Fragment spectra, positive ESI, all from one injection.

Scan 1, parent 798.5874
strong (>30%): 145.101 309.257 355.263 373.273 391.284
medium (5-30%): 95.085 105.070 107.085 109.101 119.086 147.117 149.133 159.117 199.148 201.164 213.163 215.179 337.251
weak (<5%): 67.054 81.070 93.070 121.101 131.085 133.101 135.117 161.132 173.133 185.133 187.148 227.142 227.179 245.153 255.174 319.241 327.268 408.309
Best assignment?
[2M+NH4]+ of C24H38O4; probably 12-Ketolithocholic acid, CC(CCC(=O)O)C1CCC2C3CCC4CC(O)CCC4(C)C3CC(=O)C12C or a near isomer. Likely class: Steroids and steroid derivatives. Another ion of the same compound would help confirm this. (p = 0.78). Elutes at 6.4 min.
Peak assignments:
  81.070 C6H9+
  93.070 C7H9+
  95.085 C7H11+
  105.070 C8H9+
  107.085 C8H11+
  109.101 C8H13+
  119.086 C9H11+
  133.101 C10H13+
  145.101 C11H13+
  147.117 C11H15+
  149.133 C11H17+
  159.117 C12H15+
  199.148 C15H19+
  201.164 C15H21+
  213.163 C16H21+
  215.179 C16H23+
  309.257 C23H33+
  319.241 C24H31+
  337.251 C24H33O+
  355.263 C24H35O2+
  373.273 C24H37O3+
  391.284 C24H39O4+

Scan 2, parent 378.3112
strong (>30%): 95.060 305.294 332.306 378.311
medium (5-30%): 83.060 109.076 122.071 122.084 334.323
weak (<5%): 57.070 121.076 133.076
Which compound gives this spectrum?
Composition C22H40N3O2+; not identified further. Likely class: Carboxylic acids and derivatives. A better scan would help confirm this. (p = 0.91). Elutes at 6.3 min.
Peak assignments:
  57.070 C4H9+
  83.060 C4H7N2+
  95.060 C5H7N2+
  109.076 C6H9N2+
  121.076 C7H9N2+
  122.071 C6H8N3+
  122.084 C7H10N2+•
  133.076 C8H9N2+
  305.294 C20H37N2+ (C2H3NO2 lost)
  332.306 C21H38N3+ (CH2O2 lost)
  334.323 C21H40N3+ (CO2 lost)
  378.311 C22H40N3O2+ precursor
Structure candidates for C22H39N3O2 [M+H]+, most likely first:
  CCCCCCC=CCCCCCCCCNC(Cc1cnc[nH]1)C(=O)O (in silico) (6%)
  CCCCCCCCCCCCCCCC1NC(C(=O)O)Cc2[nH]cnc21 (in silico) (5%)
  other (89%)

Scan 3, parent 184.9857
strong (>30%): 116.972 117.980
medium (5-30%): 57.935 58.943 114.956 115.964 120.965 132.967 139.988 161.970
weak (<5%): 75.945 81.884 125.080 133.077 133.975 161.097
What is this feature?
Likely inorganic or metal-containing ion. (p = 0.80). Elutes at 6.6 min.

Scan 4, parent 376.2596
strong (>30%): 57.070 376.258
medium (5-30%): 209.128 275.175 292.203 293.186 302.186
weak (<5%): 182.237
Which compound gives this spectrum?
Likely CC(C)(C)C(=O)Nc1cc(NC(=O)C(C)(C)C)cc(NC(=O)C(C)(C)C)c1 (C21H33N3O3, [M+H]+). Likely class: Benzene and substituted derivatives. (p = 0.73). Elutes at 6.3 min.
Peak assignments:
  57.070 C4H9+ from *C(C)(C)C
  209.128 C11H17N2O2+
  275.175 C16H23N2O2+ from *c1cc(NC(=O)C(C)(C)C)cc(NC(=O)C(C)(C)C)c1
  293.186 C16H25N2O3+ (C5H9N lost)
  302.186 C17H24N3O2+ (C4H10O lost)
  376.258 C21H34N3O3+ precursor
Structure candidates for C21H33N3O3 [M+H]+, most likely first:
  CC(C)(C)C(=O)Nc1cc(NC(=O)C(C)(C)C)cc(NC(=O)C(C)(C)C)c1 (73%)
  other (27%)

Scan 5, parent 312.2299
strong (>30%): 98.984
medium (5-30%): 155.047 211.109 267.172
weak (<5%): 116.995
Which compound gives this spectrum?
C14H35NO4P+; most likely C14H31O4P as [M+NH4]+. No structure assigned. Likely class: Organic phosphoric acids and derivatives. (p = 0.72). Elutes at 7.2 min.
Peak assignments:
  98.984 H4O4P+
  155.047 C4H12O4P+
  211.109 C8H20O4P+
  267.172 C12H28O4P+ (C2H7N lost)
Structure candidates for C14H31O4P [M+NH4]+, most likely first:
  dibutyl hexyl phosphate, CCCCCCOP(=O)(OCCCC)OCCCC (11%)
  butyl ethyl octyl phosphate, CCCCCCCCOP(=O)(OCC)OCCCC (4%)
  other (85%)

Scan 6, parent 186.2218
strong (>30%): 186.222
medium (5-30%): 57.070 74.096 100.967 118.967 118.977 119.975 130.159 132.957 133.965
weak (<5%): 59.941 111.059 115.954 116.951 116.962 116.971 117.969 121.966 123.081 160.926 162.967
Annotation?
Composition C12H28N+; not identified further. Elutes at 7.0 min.

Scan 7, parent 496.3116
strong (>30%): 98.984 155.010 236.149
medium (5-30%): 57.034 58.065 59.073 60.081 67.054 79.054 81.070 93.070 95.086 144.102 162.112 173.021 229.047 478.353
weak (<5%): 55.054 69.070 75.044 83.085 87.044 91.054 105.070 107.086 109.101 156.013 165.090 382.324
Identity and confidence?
Composition C24H48O8P+; not identified further. The selected precursor is its M+1 isotope peak. Elutes at 7.0 min.

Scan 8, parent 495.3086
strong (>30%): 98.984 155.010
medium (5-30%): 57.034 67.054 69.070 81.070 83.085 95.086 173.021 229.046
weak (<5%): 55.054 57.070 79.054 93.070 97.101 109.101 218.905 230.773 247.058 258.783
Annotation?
C24H48O8P+; most likely C24H47O8P as [M+H]+. No structure assigned. Likely class: Glycerophospholipids. (p = 0.99). Elutes at 6.7 min.
Peak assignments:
  57.034 C3H5O+
  67.054 C5H7+
  69.070 C5H9+
  81.070 C6H9+
  83.085 C6H11+
  95.086 C7H11+
  98.984 H4O4P+
  109.101 C8H13+
  155.010 C3H8O5P+
  173.021 C3H10O6P+
  229.046 C6H14O7P+

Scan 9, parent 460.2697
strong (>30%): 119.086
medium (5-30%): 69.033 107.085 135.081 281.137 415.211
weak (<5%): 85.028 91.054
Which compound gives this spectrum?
Best ion formula, uncertain: C26H38NO6+. A better scan would help confirm this. (p = 0.65). Elutes at 6.5 min.
Peak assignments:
  69.033 C4H5O+
  107.085 C8H11+
  119.086 C9H11+
  135.081 C9H11O+
  281.137 C15H21O5+
  415.211 C24H31O6+ (C2H7N lost)

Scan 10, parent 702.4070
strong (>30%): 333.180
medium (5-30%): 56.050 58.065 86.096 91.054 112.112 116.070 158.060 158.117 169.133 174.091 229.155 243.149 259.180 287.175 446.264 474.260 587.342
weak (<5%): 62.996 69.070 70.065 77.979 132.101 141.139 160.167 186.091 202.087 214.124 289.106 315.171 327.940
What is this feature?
C36H56N5O9+; most likely C36H55N5O9 as [M+H]+. No structure assigned. Likely class: Carboxylic acids and derivatives. (p = 0.76). Elutes at 6.3 min.
Peak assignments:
  56.050 C3H6N+
  58.065 C3H8N+
  86.096 C5H12N+
  91.054 C7H7+
  112.112 C7H14N+
  116.070 C5H10NO2+
  141.139 C8H17N2+
  158.060 C10H8NO+
  158.117 C8H16NO2+
  169.133 C9H17N2O+
  174.091 C11H12NO+
  229.155 C11H21N2O3+
  243.149 C15H19N2O+
  259.180 C16H23N2O+
  287.175 C17H23N2O2+
  333.180 C18H25N2O4+
  446.264 C24H36N3O5+
  474.260 C25H36N3O6+
  587.342 C31H47N4O7+

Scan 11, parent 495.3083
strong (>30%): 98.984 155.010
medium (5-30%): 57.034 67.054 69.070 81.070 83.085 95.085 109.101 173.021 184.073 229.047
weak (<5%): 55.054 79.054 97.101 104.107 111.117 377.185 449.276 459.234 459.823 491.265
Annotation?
C24H48O8P+; most likely C24H47O8P as [M+H]+. No structure assigned. Likely class: Glycerophospholipids. (p = 0.99). Elutes at 7.0 min.
Peak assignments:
  55.054 C4H7+
  57.034 C3H5O+
  67.054 C5H7+
  69.070 C5H9+
  81.070 C6H9+
  83.085 C6H11+
  95.085 C7H11+
  98.984 H4O4P+
  109.101 C8H13+
  155.010 C3H8O5P+
  173.021 C3H10O6P+
  229.047 C6H14O7P+

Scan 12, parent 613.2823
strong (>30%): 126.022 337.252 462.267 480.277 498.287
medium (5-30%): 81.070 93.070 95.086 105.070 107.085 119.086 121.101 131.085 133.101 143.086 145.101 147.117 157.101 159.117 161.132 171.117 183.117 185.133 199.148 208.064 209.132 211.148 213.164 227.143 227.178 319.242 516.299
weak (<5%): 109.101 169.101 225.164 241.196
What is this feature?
[M+NH4]+ of C26H45NO10S2; a weak lead is 3-Sulfocholyltaurine, CC(CCC(=O)NCCS(=O)(=O)O)C1CCC2C3C(O)CC4CC(OS(=O)(=O)O)CCC4(C)C3CC(O)C12C or something close to it. Likely class: Steroids and steroid derivatives. (p = 0.52). Elutes at 6.8 min.
Peak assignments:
  81.070 C6H9+
  93.070 C7H9+
  95.086 C7H11+
  105.070 C8H9+
  107.085 C8H11+
  109.101 C8H13+
  119.086 C9H11+
  121.101 C9H13+
  126.022 C2H8NO3S+
  131.085 C10H11+
  133.101 C10H13+
  143.086 C11H11+
  145.101 C11H13+
  147.117 C11H15+
  157.101 C12H13+
  159.117 C12H15+
  161.132 C12H17+
  169.101 C13H13+
  171.117 C13H15+
  183.117 C14H15+
  185.133 C14H17+
  199.148 C15H19+
  208.064 C7H14NO4S+
  211.148 C16H19+
  213.164 C16H21+
  225.164 C17H21+
  227.143 C16H19O+
  227.178 C17H23+
  241.196 C18H25+
  480.277 C22H42NO10+
  516.299 C26H46NO7S+ (H3NO3S lost)
Structure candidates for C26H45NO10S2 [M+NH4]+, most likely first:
  3-Sulfocholyltaurine, CC(CCC(=O)NCCS(=O)(=O)O)C1CCC2C3C(O)CC4CC(OS(=O)(=O)O)CCC4(C)C3CC(O)C12C (26%)
  CC(CCC(=O)NCCS(=O)(=O)O)C1CCC2C3C(OS(=O)(=O)O)CC4CC(O)CCC4(C)C3CC(O)C12C (16%)
  other (58%)

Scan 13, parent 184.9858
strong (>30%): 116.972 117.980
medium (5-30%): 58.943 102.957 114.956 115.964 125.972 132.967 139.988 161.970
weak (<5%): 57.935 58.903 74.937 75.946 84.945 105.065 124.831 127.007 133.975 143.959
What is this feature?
Likely inorganic or metal-containing ion. (p = 0.80). Elutes at 7.1 min.

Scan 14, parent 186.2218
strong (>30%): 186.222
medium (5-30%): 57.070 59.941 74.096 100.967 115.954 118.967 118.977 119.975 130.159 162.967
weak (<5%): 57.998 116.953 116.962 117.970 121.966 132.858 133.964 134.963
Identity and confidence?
Composition C12H28N+; not identified further. Elutes at 6.7 min.

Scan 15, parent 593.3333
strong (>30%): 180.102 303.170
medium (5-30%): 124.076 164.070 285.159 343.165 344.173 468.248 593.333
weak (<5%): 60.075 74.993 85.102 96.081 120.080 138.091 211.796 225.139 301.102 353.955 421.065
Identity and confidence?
Likely Urobilinogen, CCC1=C(C)C(Cc2[nH]c(Cc3[nH]c(CC4NC(=O)C(C)=C4CC)c(C)c3CCC(=O)O)c(CCC(=O)O)c2C)NC1=O (C33H44N4O6, [M+H]+). Likely class: Tetrapyrroles and derivatives. (p = 0.70). Elutes at 6.8 min.
Peak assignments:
  120.080 C8H10N+
  124.076 C7H10NO+
  164.070 C9H10NO2+
  180.102 C10H14NO2+
  285.159 C17H21N2O2+
  303.170 C17H23N2O3+
  343.165 C19H23N2O4+
  344.173 C19H24N2O4+•
  468.248 C26H34N3O5+
  593.333 C33H45N4O6+ precursor
Structure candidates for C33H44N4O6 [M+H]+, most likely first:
  Urobilinogen, CCC1=C(C)C(Cc2[nH]c(Cc3[nH]c(CC4NC(=O)C(C)=C4CC)c(C)c3CCC(=O)O)c(CCC(=O)O)c2C)NC1=O (70%)
  CCC1=C(C)C(Cc2[nH]c(Cc3[nH]c(CC4NC(=O)C(CC)=C4C)c(C)c3CCC(=O)O)c(CCC(=O)O)c2C)NC1=O (6%)
  other (24%)

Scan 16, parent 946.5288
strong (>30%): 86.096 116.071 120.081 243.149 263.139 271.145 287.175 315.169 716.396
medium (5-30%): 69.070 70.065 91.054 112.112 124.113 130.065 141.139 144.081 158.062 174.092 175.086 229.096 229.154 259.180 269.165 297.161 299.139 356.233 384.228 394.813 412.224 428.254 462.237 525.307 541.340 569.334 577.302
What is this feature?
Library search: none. No formula scored well. Fragments with one fitting formula: 144.081 C10H10N+, 141.139 C8H17N2+, 130.065 C9H8N+, 124.113 C8H14N+, 120.081 C8H10N+, 116.071 C5H10NO2+, 112.112 C7H14N+, 91.054 C7H7+, 86.096 C5H12N+, 70.065 C4H8N+, 69.070 C5H9+. Possible markers: 120.081 (phenylalanine immonium), 91.054 (benzyl or tropylium), 86.096 (leucine or isoleucine immonium). Elutes at 6.8 min.

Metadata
Sample origin: Mus musculus
Instrument: Q Exactive
Material: feces
Strain: C57BL/6J
Method: Q Exactive
Data set: Hyperglycemic Gut Antibiotic Resilience
